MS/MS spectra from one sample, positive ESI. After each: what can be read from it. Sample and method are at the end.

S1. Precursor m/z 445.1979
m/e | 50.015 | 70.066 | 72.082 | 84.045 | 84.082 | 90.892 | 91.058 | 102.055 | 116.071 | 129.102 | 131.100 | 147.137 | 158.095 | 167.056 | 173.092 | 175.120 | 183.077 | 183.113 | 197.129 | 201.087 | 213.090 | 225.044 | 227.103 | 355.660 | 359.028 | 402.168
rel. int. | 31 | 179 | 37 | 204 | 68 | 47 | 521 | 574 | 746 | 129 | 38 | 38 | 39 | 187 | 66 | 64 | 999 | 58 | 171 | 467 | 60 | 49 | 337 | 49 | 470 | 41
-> Small ions: 116.071 C5H10NO2+, 102.055 C4H8NO2+, 84.082 C5H10N+, 84.045 C4H6NO+, 70.066 C4H8N+. Commonly read as 84.045 (glutamate or glutamine fragment), 70.066 (proline immonium), though other structures fit. tR 7.7 min.

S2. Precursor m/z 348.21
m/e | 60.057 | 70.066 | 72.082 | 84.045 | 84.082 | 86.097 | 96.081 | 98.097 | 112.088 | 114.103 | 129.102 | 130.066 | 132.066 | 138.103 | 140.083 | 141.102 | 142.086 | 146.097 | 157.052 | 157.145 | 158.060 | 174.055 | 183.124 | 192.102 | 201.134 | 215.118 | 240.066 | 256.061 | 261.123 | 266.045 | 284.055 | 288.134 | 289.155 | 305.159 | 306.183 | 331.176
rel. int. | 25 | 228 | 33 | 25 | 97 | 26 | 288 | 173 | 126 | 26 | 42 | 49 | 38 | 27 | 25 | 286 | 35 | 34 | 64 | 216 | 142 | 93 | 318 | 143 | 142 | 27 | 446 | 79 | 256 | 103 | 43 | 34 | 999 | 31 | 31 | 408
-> Small ions: 98.097 C6H12N+, 96.081 C6H10N+, 84.082 C5H10N+, 70.066 C4H8N+. Commonly read as 70.066 (proline immonium), though other structures fit. tR 7.6 min.

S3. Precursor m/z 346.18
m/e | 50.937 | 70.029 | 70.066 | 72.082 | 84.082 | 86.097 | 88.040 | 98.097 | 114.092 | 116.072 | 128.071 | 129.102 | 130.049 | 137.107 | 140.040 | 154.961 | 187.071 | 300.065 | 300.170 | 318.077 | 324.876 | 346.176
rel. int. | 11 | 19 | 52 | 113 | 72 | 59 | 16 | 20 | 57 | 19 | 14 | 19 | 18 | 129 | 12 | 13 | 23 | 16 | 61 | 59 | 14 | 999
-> Small ions: 116.072 C5H10NO2+, 98.097 C6H12N+, 88.040 C3H6NO2+, 86.097 C5H12N+, 84.082 C5H10N+, 72.082 C4H10N+, 70.066 C4H8N+, 70.029 C3H4NO+. Commonly read as 86.097 (leucine or isoleucine immonium), 84.082 (lysine or pipecolate immonium), 70.066 (proline immonium), though other structures fit. tR 7.5 min.

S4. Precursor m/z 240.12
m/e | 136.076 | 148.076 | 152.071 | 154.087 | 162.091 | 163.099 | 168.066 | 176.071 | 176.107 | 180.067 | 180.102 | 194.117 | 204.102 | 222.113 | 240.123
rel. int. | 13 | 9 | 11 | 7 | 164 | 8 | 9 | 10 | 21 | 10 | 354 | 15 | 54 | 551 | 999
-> No confident match or formula. tR 7.5 min.

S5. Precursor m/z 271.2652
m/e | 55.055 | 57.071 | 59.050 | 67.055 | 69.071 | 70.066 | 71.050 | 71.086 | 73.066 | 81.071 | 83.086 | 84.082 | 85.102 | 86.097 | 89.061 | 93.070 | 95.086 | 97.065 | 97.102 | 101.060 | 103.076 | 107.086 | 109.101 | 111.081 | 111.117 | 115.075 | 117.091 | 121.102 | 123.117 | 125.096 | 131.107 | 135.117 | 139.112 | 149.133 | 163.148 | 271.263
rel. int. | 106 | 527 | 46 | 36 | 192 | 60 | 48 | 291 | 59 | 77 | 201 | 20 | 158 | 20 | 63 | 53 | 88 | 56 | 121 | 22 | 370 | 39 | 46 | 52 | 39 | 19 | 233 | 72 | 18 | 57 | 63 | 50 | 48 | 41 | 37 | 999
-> Small ions: 111.117 C8H15+, 97.102 C7H13+, 89.061 C4H9O2+, 85.102 C6H13+, 83.086 C6H11+, 71.086 C5H11+, 70.066 C4H8N+, 69.071 C5H9+, 67.055 C5H7+, 59.050 C3H7O+, 57.071 C4H9+, 55.055 C4H7+. tR 7.5 min.

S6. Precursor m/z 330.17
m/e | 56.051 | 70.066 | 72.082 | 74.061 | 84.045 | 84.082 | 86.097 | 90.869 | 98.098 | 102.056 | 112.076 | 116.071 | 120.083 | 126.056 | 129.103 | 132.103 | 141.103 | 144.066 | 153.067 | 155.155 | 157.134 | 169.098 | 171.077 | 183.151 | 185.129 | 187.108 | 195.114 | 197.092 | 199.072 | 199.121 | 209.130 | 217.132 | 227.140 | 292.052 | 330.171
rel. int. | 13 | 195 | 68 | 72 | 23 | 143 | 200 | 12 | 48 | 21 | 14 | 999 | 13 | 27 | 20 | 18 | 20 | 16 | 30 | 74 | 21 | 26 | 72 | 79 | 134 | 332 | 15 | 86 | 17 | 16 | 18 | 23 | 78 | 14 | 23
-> Small ions: 155.155 C9H19N2+, 116.071 C5H10NO2+, 86.097 C5H12N+, 84.082 C5H10N+, 74.061 C3H8NO+, 72.082 C4H10N+, 70.066 C4H8N+. Commonly read as 86.097 (leucine or isoleucine immonium), 70.066 (proline immonium), though other structures fit. tR 7.5 min.

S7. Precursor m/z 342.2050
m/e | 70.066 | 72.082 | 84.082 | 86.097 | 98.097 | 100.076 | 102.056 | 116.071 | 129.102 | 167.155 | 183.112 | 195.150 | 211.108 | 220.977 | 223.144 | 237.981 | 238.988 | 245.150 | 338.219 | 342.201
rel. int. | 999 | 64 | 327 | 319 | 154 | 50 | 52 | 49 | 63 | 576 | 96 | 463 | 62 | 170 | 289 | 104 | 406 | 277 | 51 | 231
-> Small ions: 102.056 C4H8NO2+, 98.097 C6H12N+, 86.097 C5H12N+, 84.082 C5H10N+, 72.082 C4H10N+, 70.066 C4H8N+. Commonly read as 86.097 (leucine or isoleucine immonium), 84.082 (lysine or pipecolate immonium), 70.066 (proline immonium), though other structures fit. tR 7.7 min.

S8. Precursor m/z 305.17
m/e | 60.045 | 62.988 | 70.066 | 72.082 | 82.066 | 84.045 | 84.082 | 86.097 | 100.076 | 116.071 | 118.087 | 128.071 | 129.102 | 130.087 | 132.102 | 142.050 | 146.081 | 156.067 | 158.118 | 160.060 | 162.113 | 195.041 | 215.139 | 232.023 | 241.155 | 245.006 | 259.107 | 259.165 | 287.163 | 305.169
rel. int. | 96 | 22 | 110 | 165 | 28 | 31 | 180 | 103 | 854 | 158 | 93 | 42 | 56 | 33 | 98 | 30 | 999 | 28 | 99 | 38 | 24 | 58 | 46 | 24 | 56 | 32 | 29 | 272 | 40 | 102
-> Small ions: 146.081 C6H12NO3+, 118.087 C5H12NO2+, 116.071 C5H10NO2+, 86.097 C5H12N+, 84.082 C5H10N+, 72.082 C4H10N+, 70.066 C4H8N+, 60.045 C2H6NO+. Commonly read as 84.082 (lysine or pipecolate immonium), though other structures fit. tR 7.7 min.

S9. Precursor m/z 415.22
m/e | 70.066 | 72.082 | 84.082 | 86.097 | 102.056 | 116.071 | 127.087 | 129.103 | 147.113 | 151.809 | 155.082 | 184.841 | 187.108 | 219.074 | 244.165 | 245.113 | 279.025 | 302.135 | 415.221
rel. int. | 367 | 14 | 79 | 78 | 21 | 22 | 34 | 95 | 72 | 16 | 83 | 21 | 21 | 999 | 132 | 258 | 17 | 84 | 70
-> Small ions: 86.097 C5H12N+, 84.082 C5H10N+, 70.066 C4H8N+. Commonly read as 70.066 (proline immonium), though other structures fit. tR 7.7 min.

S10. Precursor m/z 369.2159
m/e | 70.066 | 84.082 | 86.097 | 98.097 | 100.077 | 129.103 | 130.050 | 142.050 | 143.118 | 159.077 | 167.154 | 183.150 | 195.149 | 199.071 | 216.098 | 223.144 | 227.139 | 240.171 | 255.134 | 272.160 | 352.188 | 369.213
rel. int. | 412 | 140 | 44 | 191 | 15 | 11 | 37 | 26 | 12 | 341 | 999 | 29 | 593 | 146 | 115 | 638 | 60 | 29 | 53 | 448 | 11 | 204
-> Small ions: 98.097 C6H12N+, 84.082 C5H10N+, 70.066 C4H8N+. Commonly read as 70.066 (proline immonium), though other structures fit. tR 7.5 min.

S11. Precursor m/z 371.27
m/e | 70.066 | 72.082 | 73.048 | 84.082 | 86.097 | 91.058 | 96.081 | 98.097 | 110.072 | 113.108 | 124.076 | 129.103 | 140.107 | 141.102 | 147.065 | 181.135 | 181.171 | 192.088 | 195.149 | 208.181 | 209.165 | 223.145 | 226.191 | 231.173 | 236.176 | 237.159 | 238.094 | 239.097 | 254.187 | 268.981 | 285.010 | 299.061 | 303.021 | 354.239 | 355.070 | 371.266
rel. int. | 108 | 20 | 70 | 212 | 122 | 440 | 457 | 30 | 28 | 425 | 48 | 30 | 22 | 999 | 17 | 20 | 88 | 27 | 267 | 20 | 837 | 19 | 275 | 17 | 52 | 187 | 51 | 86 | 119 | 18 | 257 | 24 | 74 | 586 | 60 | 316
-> Small ions: 113.108 C6H13N2+, 96.081 C6H10N+, 86.097 C5H12N+, 84.082 C5H10N+, 70.066 C4H8N+. Commonly read as 84.082 (lysine or pipecolate immonium), though other structures fit. tR 7.6 min.

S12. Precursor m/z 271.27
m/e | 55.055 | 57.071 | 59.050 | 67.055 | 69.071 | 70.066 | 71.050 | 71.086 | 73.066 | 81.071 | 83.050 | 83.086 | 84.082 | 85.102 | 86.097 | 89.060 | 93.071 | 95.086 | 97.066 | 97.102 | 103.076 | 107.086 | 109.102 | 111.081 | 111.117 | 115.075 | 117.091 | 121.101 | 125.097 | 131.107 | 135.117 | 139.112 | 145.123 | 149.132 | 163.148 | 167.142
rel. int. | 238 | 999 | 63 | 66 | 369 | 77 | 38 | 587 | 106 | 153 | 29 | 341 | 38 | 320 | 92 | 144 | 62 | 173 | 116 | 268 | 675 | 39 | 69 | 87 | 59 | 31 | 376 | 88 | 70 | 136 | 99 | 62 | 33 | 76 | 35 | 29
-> Small ions: 71.086 C5H11+, 70.066 C4H8N+, 69.071 C5H9+, 67.055 C5H7+, 59.050 C3H7O+, 57.071 C4H9+, 55.055 C4H7+. tR 7.6 min.

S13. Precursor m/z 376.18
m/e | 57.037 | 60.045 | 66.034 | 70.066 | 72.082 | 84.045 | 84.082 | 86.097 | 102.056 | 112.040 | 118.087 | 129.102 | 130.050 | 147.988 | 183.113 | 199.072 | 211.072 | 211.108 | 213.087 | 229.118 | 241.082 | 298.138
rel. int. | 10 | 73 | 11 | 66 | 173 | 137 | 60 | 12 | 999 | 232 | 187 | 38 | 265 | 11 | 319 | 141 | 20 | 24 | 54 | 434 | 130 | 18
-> Small ions: 118.087 C5H12NO2+, 112.040 C5H6NO2+, 102.056 C4H8NO2+, 84.082 C5H10N+, 84.045 C4H6NO+, 72.082 C4H10N+, 70.066 C4H8N+, 60.045 C2H6NO+. tR 7.6 min.

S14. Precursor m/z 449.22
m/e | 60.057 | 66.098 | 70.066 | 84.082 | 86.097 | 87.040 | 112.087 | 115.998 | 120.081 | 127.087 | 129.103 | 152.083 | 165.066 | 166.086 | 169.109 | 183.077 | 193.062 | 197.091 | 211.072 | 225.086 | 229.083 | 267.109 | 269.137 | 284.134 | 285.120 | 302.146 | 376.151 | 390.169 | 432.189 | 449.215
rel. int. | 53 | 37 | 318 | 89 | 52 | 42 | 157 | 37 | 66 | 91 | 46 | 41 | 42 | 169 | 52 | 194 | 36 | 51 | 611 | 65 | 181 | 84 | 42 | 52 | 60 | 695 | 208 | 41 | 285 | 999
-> Small ions: 86.097 C5H12N+, 84.082 C5H10N+, 70.066 C4H8N+. Commonly read as 70.066 (proline immonium), though other structures fit. tR 7.6 min.

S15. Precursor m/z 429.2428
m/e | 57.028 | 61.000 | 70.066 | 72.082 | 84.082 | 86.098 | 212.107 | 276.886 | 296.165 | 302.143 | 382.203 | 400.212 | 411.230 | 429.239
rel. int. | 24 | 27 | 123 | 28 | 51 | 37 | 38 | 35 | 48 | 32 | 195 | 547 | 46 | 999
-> Small ions: 86.098 C5H12N+, 84.082 C5H10N+, 72.082 C4H10N+, 70.066 C4H8N+. Commonly read as 70.066 (proline immonium), though other structures fit. tR 7.7 min.

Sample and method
Source: Streptomyces coelicolor
MS platform: Diones UltiMate 3000
Preparation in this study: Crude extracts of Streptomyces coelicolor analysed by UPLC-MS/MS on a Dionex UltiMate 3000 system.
Dataset: Streptomyces data August 2019
Keywords: Streptomyces
